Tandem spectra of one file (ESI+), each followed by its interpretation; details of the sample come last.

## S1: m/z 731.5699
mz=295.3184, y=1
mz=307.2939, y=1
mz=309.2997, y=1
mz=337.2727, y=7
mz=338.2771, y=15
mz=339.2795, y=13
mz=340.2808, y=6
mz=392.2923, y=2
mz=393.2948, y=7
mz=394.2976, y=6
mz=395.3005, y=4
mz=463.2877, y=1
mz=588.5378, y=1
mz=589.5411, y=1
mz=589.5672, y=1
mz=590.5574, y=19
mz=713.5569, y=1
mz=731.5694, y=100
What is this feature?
Tentatively the lipid PE-Cer 38:2;O3 (C40H79N2O7P, [M+H]+). (p = 0.58). tR 7.3 min.
Assigned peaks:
- 337.2727 C21H37O3+
- 713.5569 C40H78N2O6P+ loss of H2O
- 731.5694 precursor

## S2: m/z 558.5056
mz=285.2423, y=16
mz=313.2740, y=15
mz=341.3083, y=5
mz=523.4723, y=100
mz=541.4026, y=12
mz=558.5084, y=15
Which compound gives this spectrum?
Tentative composition C33H68NO5+. tR 7.4 min.
Assigned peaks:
- 285.2423 C17H33O3+
- 313.2740 C19H37O3+
- 523.4723 C33H63O4+ loss of H2O + NH3
- 558.5084 precursor

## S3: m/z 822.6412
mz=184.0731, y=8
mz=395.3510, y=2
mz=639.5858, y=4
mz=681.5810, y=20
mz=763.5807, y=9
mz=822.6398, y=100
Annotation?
Tentatively the lipid PC O-40:5 (C48H88NO7P, [M+H]+). (p = 0.56). tR 7.5 min.
Assigned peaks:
- 184.0731 C5H15NO4P+
- 395.3510 C25H47O3+
- 822.6398 precursor

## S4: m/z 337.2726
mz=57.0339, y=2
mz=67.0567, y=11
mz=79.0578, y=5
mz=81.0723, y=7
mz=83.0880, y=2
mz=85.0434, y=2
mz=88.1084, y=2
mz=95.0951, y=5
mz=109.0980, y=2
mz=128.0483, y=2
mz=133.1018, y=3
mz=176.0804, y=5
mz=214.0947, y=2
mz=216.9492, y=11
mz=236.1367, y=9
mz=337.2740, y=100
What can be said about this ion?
By mass alone: 133.1018 C10H13+, 57.0339 C3H5O+. Formula: undetermined. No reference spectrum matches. tR 8.1 min.

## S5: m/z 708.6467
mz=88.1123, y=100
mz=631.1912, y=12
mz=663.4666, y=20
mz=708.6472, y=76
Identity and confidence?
By mass alone: 88.1123 C5H14N+. Formula candidates: C51H82N+ 0.08. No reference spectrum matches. tR 8.1 min.

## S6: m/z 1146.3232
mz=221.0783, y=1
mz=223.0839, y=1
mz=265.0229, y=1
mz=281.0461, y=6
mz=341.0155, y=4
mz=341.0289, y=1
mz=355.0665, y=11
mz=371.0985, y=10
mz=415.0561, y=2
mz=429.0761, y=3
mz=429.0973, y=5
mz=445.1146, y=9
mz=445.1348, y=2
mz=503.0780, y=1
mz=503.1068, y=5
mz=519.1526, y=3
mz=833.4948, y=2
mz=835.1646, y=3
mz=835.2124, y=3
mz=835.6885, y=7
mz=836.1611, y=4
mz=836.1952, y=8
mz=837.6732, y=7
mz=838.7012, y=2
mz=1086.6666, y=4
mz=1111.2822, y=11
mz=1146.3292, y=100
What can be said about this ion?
Reads as siloxane background ion. A better scan would help confirm this. (p = 0.93). tR 8.1 min.

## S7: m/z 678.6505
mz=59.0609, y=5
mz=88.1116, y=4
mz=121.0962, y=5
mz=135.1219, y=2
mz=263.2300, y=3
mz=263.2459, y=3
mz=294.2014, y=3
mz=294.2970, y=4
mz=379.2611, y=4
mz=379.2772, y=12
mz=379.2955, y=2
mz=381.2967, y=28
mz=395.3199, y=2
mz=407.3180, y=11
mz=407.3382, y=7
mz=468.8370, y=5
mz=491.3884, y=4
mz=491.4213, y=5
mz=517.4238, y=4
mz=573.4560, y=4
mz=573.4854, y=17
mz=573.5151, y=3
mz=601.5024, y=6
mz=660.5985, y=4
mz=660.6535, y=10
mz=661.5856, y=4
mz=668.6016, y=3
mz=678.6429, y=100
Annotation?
By mass alone: 121.0962 C4H13N2O2+, 88.1116 C5H14N+, 59.0609 C2H7N2+. Formula: undetermined. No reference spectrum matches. tR 8.2 min.

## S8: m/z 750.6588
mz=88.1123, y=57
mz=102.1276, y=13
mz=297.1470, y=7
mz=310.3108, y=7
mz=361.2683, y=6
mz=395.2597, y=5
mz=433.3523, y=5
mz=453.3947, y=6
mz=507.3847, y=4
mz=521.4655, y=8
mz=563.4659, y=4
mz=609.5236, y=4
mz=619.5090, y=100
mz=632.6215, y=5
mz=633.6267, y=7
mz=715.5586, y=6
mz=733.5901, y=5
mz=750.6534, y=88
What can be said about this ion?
By mass alone: 102.1276 C6H16N+, 88.1123 C5H14N+. Formula: undetermined. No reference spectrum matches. tR 8.6 min.

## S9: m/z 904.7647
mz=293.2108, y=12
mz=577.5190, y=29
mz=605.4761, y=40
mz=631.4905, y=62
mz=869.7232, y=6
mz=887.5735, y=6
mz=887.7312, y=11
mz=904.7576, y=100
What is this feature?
Tentative composition C55H102NO8+. tR 9.0 min.
Assigned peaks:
- 293.2108 C18H29O3+
- 577.5190 C37H69O4+
- 605.4761 C37H65O6+
- 631.4905 C39H67O6+
- 869.7232 C55H97O7+ loss of H2O + NH3
- 887.7312 C55H99O8+ loss of NH3
- 904.7576 precursor

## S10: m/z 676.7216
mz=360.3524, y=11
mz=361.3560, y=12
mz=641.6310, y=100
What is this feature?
Reads as inorganic or metal-containing ion. (p = 0.80). tR 9.3 min.

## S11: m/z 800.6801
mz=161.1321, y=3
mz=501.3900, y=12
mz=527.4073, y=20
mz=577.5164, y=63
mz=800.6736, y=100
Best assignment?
Tentative composition C50H90NO6+. tR 9.7 min.
Assigned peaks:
- 161.1321 C12H17+
- 527.4073 C34H55O4+
- 577.5164 C37H69O4+
- 800.6736 precursor

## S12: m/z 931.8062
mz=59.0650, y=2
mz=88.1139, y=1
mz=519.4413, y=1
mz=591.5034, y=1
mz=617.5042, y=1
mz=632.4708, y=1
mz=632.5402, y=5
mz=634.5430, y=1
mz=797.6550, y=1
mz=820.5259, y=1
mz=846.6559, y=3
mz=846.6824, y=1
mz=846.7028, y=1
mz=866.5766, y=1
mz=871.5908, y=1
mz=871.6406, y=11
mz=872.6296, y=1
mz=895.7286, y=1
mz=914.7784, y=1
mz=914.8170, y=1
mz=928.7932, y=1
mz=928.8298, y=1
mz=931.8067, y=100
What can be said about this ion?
Composition C57H107N2O7+; not identified further. This ion alone may not settle the call. tR 9.7 min.

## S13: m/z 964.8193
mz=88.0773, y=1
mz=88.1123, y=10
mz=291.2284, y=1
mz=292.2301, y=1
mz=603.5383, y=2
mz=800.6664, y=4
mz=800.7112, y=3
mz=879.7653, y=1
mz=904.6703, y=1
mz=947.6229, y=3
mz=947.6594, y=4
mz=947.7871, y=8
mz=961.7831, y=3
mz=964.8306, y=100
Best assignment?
Losses from the precursor: NH3 to 947.7871. By mass alone: 88.1123 C5H14N+. Formula: undetermined. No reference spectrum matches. tR 10.1 min.

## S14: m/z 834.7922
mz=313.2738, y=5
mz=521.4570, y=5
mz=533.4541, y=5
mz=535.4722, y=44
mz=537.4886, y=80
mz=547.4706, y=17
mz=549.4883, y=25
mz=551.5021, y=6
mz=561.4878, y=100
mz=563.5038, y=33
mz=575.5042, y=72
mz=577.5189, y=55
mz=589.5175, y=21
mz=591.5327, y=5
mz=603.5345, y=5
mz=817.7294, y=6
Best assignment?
Formula: undetermined. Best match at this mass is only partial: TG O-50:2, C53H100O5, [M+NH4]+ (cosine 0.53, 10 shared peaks). tR 10.3 min.

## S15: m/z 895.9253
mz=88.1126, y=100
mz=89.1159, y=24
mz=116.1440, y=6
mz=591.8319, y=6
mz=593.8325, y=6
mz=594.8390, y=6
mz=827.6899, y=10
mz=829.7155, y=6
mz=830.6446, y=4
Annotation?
By mass alone: 116.1440 C7H18N+, 88.1126 C5H14N+. Formula: undetermined. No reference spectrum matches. tR 10.4 min.

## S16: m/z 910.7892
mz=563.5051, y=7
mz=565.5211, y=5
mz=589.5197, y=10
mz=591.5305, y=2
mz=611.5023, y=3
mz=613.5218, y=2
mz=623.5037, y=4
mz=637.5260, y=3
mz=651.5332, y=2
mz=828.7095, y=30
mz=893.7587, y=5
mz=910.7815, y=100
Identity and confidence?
Composition C58H104NO6+; not identified further. Likely class: Glycerolipids. A better scan would help confirm this. (p = 0.98). tR 10.4 min.
Assigned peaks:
- 563.5051 C36H67O4+
- 589.5197 C38H69O4+
- 591.5305 C38H71O4+
- 611.5023 C40H67O4+
- 613.5218 C40H69O4+
- 623.5037 C41H67O4+
- 651.5332 C43H71O4+
- 828.7095 C52H94NO6+ loss of C6H10
- 893.7587 C58H101O6+ loss of NH3
- 910.7815 precursor

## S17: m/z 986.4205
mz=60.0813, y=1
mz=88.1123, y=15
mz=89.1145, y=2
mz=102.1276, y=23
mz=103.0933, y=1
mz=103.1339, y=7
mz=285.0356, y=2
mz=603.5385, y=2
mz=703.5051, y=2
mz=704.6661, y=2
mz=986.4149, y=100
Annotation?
By mass alone: 102.1276 C6H16N+, 88.1123 C5H14N+. Formula: undetermined. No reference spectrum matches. tR 10.5 min.

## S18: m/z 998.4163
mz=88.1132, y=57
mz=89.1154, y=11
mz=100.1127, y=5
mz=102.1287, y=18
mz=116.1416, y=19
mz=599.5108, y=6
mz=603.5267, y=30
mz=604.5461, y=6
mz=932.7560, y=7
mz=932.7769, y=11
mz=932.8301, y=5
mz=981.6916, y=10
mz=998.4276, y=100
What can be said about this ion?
By mass alone: 102.1287 C6H16N+, 100.1127 C6H14N+. Formula: undetermined. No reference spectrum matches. tR 10.5 min.

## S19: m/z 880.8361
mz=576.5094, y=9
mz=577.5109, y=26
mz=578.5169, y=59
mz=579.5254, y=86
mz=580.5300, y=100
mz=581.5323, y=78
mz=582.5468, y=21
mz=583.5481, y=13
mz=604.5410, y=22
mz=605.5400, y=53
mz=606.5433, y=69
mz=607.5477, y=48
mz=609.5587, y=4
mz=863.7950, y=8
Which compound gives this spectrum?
Formula: undetermined. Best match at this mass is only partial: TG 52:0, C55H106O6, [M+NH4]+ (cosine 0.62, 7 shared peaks). tR 10.7 min.

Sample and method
Species named by the depositors: Homo sapiens
Data set: Metabolomics Workbench ST000708 - GNPS - Metabolic effects of weight reduction of very low energy diet vs dietary counseling
Accession: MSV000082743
